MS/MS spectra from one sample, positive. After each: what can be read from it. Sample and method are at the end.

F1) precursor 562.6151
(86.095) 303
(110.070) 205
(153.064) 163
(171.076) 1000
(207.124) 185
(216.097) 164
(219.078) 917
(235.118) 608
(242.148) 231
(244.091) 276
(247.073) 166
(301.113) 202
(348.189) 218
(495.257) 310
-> Low-mass fragments fit 86.095 C5H12N+. Commonly read as 86.095 (leucine or isoleucine immonium), though other structures fit. It comes off at 3.7 min.

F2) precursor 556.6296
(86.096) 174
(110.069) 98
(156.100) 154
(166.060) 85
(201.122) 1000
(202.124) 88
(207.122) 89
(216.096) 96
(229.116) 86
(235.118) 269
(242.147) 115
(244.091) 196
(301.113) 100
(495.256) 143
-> Low-mass fragments fit 86.096 C5H12N+. Commonly read as 86.096 (leucine or isoleucine immonium), though other structures fit. It comes off at 3.7 min.

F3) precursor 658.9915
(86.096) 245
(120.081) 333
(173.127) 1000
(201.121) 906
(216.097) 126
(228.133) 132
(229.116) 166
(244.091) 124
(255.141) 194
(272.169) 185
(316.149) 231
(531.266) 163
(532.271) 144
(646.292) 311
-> Low-mass fragments fit 120.081 C8H10N+, 86.096 C5H12N+. Commonly read as 120.081 (phenylalanine immonium), though other structures fit. It comes off at 3.7 min.

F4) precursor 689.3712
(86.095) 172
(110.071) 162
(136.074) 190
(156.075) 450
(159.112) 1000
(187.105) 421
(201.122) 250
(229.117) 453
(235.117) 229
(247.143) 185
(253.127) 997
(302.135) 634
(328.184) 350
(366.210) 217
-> Low-mass fragments fit 86.095 C5H12N+. Commonly read as 86.095 (leucine or isoleucine immonium), though other structures fit. It comes off at 3.7 min.

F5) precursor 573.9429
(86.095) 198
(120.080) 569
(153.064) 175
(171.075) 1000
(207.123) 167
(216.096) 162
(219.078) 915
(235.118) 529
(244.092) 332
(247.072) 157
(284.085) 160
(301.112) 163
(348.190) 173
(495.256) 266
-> Low-mass fragments fit 120.080 C8H10N+, 86.095 C5H12N+. Commonly read as 120.080 (phenylalanine immonium), 86.095 (leucine or isoleucine immonium), though other structures fit. It comes off at 3.8 min.

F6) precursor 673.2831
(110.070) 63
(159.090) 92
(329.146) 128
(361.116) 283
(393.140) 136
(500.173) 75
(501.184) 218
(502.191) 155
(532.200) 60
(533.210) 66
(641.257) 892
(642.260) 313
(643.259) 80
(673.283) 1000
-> Likely formula C34H42N4O9 ([M+Na]+, ion C34H42N4NaO9+). Class: Tetrapyrroles and derivatives. This ion alone may not settle the call. It comes off at 3.8 min.
Assigned peaks: m/z 110.070 C5H8N3+; m/z 159.090 C10H11N2+; m/z 641.257 C33H38N4NaO8+ (loss of CH4O); m/z 673.283 C34H42N4NaO9+ (precursor)

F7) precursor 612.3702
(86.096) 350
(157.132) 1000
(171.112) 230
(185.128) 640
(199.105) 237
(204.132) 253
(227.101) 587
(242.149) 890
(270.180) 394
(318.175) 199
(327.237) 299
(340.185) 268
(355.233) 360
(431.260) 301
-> Low-mass fragments fit 86.096 C5H12N+. Commonly read as 86.096 (leucine or isoleucine immonium), though other structures fit. It comes off at 3.8 min.

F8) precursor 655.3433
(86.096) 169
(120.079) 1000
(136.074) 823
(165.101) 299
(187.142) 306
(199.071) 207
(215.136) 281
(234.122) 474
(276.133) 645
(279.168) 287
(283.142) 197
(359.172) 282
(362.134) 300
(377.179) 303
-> Best ion formula, uncertain: C33H47N6O8+. It comes off at 3.8 min.
Assigned peaks: m/z 86.096 C5H12N+; m/z 120.079 C8H10N+; m/z 136.074 C8H10NO+; m/z 165.101 C9H13N2O+; m/z 187.142 C9H19N2O2+; m/z 215.136 C10H19N2O3+; m/z 234.122 C12H16N3O2+; m/z 276.133 C14H18N3O3+; m/z 279.168 C15H23N2O3+; m/z 283.142 C17H19N2O2+; m/z 359.172 C23H23N2O2+; m/z 377.179 C18H25N4O5+

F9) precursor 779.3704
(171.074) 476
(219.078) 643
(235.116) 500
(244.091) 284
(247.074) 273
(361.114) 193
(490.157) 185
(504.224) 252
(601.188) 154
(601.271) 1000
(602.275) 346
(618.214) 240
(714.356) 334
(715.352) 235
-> Mass differences fit CH2O2 + H2O to 715.352. It comes off at 3.9 min.

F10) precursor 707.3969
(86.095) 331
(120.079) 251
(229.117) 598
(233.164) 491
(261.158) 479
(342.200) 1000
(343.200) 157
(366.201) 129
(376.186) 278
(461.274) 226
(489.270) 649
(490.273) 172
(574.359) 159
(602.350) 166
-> Likely formula C34H54N6O10 ([M+H]+, ion C34H55N6O10+). It comes off at 3.9 min.
Assigned peaks: m/z 86.095 C5H12N+; m/z 120.079 C8H10N+; m/z 233.164 C14H21N2O+; m/z 261.158 C15H21N2O2+; m/z 342.200 C16H28N3O5+; m/z 489.270 C25H37N4O6+; m/z 602.350 C31H48N5O7+

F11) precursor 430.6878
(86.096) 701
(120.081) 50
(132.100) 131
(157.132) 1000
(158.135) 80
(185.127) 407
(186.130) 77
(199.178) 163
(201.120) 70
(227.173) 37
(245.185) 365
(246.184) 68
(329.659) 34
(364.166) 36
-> Low-mass fragments fit 120.081 C8H10N+, 86.096 C5H12N+. Commonly read as 86.096 (leucine or isoleucine immonium), though other structures fit. It comes off at 4.1 min.

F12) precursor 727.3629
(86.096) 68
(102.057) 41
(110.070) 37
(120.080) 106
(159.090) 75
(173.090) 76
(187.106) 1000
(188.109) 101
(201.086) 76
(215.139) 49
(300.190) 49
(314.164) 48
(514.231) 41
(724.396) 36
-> Low-mass fragments fit 120.080 C8H10N+, 86.096 C5H12N+. It comes off at 4.1 min.

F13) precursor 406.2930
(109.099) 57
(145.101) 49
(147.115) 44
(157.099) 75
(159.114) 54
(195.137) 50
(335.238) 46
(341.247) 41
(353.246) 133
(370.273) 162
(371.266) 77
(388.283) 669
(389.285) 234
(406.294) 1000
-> Likely formula C24H39NO4 ([M+H]+, ion C24H40NO4+). It comes off at 4.1 min.
Assigned peaks: m/z 109.099 C8H13+; m/z 145.101 C11H13+; m/z 147.115 C11H15+; m/z 157.099 C12H13+; m/z 159.114 C12H15+; m/z 195.137 C12H19O2+; m/z 341.247 C23H33O2+ (loss of CH7NO2); m/z 353.246 C24H33O2+ (loss of 2 H2O + NH3); m/z 370.273 C24H36NO2+ (loss of 2 H2O); m/z 388.283 C24H38NO3+ (loss of H2O); m/z 406.294 C24H40NO4+ (precursor)
Possible structures for C24H39NO4 [M+H]+ (probability): CC(CCC(=O)O)C1CCC2C3C(=NO)CC4CC(O)CCC4(C)C3CCC12C 0.13; CC(CCC(=O)O)C1CCC2C3NC(=O)CC4CC(O)CCC4(C)C3CCC12C 0.10; CC(CCC(=O)O)C1CCC2C3CCC4CC(O)CCC4(C)C3CC(=O)NC12C 0.06; CC(CCC(=O)O)C1CCC2C3C(N)C(=O)C4CC(O)CCC4(C)C3CCC12C (in silico) 0.06; CC(CCC(=O)O)C1CCC2C1(C)CCC1C3(C)CCC(O)CC3CC(=O)C12N 0.04; other 0.61

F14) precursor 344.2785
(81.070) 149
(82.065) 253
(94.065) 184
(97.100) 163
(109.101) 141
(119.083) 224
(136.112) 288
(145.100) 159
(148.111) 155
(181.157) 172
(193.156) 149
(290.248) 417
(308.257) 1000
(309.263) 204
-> Best ion formula, uncertain: C19H38NO4+. It comes off at 4.1 min.
Assigned peaks: m/z 81.070 C6H9+; m/z 82.065 C5H8N+; m/z 94.065 C6H8N+; m/z 97.100 C7H13+; m/z 109.101 C8H13+; m/z 119.083 C9H11+; m/z 136.112 C9H14N+; m/z 145.100 C11H13+; m/z 148.111 C10H14N+; m/z 181.157 C12H21O+; m/z 290.248 C19H32NO+ (loss of 3 H2O); m/z 308.257 C19H34NO2+ (loss of 2 H2O)

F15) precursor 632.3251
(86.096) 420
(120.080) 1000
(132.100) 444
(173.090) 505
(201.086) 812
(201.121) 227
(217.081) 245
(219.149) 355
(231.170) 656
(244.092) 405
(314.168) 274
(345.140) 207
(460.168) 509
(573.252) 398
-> Mass differences fit C3H9N to 573.252. Low-mass fragments fit 120.080 C8H10N+, 86.096 C5H12N+. Commonly read as 120.080 (phenylalanine immonium), 86.096 (leucine or isoleucine immonium), though other structures fit. It comes off at 4.2 min.

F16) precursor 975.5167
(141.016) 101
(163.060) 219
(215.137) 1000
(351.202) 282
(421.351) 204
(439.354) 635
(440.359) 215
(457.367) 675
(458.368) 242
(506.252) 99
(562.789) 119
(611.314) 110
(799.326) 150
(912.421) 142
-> Best ion formula, uncertain: C48H79O20+. It comes off at 4.2 min.
Assigned peaks: m/z 141.016 C6H5O4+; m/z 163.060 C6H11O5+; m/z 421.351 C23H49O6+; m/z 439.354 C30H47O2+; m/z 457.367 C30H49O3+

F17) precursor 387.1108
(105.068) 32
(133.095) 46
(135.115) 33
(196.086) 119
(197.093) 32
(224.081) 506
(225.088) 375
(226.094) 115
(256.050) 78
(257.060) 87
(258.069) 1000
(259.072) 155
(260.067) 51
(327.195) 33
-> Ranked ion formulas (unconfirmed): C18H19N4O4S+, score 0.29. Mass differences fit C5H7NO3 to 258.069. It comes off at 4.3 min.

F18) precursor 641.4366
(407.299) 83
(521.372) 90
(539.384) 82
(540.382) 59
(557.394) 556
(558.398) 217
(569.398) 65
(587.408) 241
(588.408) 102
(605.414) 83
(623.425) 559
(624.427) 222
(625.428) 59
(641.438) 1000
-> Ranked ion formulas (unconfirmed): C34H61N2O9+, score 0.22. Mass differences fit H2O to 623.425, 2 H2O to 605.414. It comes off at 4.3 min.

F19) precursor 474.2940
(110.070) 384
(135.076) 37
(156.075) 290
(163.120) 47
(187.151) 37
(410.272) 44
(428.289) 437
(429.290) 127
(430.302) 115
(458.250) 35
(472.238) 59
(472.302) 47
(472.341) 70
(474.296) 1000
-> Best ion formula, uncertain: C26H40N3O5+. This scan alone may not settle the call. It comes off at 4.3 min.
Assigned peaks: m/z 110.070 C5H8N3+; m/z 135.076 C4H11N2O3+; m/z 156.075 C6H10N3O2+; m/z 428.289 C25H38N3O3+ (loss of CH2O2); m/z 430.302 C25H40N3O3+ (loss of CO2); m/z 474.296 C26H40N3O5+ (precursor)

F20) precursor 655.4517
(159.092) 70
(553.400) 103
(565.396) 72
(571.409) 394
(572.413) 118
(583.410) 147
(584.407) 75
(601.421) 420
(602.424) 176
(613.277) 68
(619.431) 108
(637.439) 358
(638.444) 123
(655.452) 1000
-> Ranked ion formulas (unconfirmed): C35H63N2O9+, score 0.65. Top candidate: [M+H]+ of C35H62N2O9. Assuming C35H63N2O9+: peaks explained: 637.439 C35H61N2O8+, 619.431 C35H59N2O7+, 584.407 C32H58NO8+, 583.410 C35H55N2O5+, 571.409 C34H55N2O5+, 159.092 C10H11N2+. Mass differences fit H2O to 637.439, 2 H2O to 619.431, 3 H2O to 601.421. It comes off at 4.4 min.

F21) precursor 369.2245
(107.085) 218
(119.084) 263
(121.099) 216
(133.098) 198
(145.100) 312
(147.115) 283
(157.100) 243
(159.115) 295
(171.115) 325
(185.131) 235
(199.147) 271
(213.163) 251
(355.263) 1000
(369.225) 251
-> Best ion formula, uncertain: C18H34NaO6+. The call may need more than this one scan. It comes off at 4.5 min.
Assigned peaks: m/z 107.085 C8H11+; m/z 119.084 C9H11+; m/z 121.099 C9H13+; m/z 145.100 C11H13+; m/z 157.100 C12H13+; m/z 159.115 C12H15+; m/z 171.115 C13H15+; m/z 185.131 C14H17+; m/z 199.147 C15H19+; m/z 213.163 C16H21+; m/z 369.225 C18H34NaO6+ (precursor)

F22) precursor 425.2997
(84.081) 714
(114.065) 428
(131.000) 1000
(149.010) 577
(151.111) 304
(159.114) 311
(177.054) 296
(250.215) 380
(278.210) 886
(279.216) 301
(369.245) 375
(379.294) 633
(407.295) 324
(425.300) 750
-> Mass differences fit CH2O2 to 379.294. Low-mass fragments fit 84.081 C5H10N+. Commonly read as 84.081 (lysine or pipecolate immonium), though other structures fit. It comes off at 4.6 min.

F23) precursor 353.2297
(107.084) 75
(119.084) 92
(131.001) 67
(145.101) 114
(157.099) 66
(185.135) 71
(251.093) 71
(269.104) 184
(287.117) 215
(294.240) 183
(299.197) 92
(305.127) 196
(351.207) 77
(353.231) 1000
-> Mass differences fit 3 H2O to 299.197. Low-mass fragments fit 145.101 C11H13+. It comes off at 4.7 min.

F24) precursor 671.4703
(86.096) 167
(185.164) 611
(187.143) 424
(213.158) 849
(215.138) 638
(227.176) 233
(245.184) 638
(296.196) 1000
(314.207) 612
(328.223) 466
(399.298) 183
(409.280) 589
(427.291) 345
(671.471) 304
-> Best ion formula, uncertain: C33H63N6O8+. It comes off at 4.7 min.
Assigned peaks: m/z 86.096 C5H12N+; m/z 185.164 C10H21N2O+; m/z 187.143 C9H19N2O2+; m/z 213.158 C11H21N2O2+; m/z 215.138 C10H19N2O3+; m/z 227.176 C17H23+; m/z 245.184 C12H25N2O3+; m/z 409.280 C21H37N4O4+; m/z 427.291 C21H39N4O5+; m/z 671.471 C33H63N6O8+ (precursor)

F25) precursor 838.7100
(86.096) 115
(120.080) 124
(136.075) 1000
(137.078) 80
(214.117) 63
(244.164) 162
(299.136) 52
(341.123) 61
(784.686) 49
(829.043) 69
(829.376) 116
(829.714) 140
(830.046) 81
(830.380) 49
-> Low-mass fragments fit 120.080 C8H10N+, 86.096 C5H12N+. It comes off at 4.7 min.

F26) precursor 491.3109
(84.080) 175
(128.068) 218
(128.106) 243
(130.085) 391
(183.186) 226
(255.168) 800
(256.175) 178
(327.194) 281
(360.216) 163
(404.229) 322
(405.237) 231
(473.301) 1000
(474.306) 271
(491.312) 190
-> Ranked ion formulas (unconfirmed): C27H43N2O6+, score 0.78. Top candidate: [M+H]+ of C27H42N2O6. Assuming C27H43N2O6+: fragment formulas: 473.301 C27H41N2O5+, 327.194 C21H27O3+, 255.168 C13H23N2O3+, 130.085 C6H12NO2+, 128.106 C7H14NO+, 128.068 C6H10NO2+, 84.080 C5H10N+. Mass differences fit H2O to 473.301. It comes off at 4.9 min.

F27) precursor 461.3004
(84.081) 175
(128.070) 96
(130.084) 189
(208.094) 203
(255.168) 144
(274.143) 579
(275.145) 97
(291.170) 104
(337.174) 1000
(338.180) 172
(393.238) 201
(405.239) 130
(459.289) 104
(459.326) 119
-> Ranked ion formulas (unconfirmed): C26H41N2O5+, score 0.28. Mass differences fit C5H8 to 393.238. Low-mass fragments fit 84.081 C5H10N+. Commonly read as 84.081 (lysine or pipecolate immonium), though other structures fit. It comes off at 5.0 min.

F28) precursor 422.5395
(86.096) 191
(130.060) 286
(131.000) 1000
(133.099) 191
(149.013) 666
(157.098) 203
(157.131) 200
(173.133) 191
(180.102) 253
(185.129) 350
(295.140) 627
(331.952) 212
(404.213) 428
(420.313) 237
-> Low-mass fragments fit 86.096 C5H12N+. Commonly read as 86.096 (leucine or isoleucine immonium), though other structures fit. It comes off at 5.0 min.

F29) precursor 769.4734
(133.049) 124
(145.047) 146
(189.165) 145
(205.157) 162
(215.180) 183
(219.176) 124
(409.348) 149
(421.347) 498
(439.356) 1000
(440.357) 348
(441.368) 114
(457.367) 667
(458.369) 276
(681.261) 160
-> Likely formula C41H68O13 ([M+H]+, ion C41H69O13+). It comes off at 5.0 min.
Assigned peaks: m/z 133.049 C5H9O4+; m/z 205.157 C14H21O+; m/z 421.347 C23H49O6+; m/z 439.356 C30H47O2+; m/z 441.368 C30H49O2+; m/z 457.367 C30H49O3+

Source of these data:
Organism or sample type: Mus musculus
Instrument: maXis
Study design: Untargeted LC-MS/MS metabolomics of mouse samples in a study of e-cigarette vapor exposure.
Sample: extract: methanol; method: C18 reversed-phase UHPLC, positive mode, maXis Impact
Dataset: SEED - - E-cig
